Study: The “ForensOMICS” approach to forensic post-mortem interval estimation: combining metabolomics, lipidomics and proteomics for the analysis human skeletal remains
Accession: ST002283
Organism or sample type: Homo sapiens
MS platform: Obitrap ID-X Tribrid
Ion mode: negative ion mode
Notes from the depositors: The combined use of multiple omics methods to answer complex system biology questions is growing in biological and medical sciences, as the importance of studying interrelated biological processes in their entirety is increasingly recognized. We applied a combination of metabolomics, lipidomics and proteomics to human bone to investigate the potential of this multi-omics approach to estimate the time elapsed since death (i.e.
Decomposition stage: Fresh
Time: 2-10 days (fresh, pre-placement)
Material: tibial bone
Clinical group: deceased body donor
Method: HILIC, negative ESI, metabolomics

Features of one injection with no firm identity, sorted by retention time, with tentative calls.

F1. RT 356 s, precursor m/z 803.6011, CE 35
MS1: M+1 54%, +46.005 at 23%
s (>40%)	803.598 [precursor]
m (10-40%)	105.054 116.053 122.074 125.096 [C8H13O-] 154.102 167.107 [C10H15O2-] 281.245 [C18H33O2-] 662.946
Best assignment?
Tentative composition C48H83O9-.

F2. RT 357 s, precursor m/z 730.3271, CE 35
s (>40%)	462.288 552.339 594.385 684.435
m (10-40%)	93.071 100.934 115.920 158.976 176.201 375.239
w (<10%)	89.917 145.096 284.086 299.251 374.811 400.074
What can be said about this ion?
Formula: undetermined. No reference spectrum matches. The spectrum may be mixed.

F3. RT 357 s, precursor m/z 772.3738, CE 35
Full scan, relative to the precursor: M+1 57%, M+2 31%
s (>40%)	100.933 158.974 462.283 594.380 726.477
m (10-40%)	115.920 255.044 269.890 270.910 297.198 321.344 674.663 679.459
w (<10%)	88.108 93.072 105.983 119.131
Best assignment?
Formula: undetermined. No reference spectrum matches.
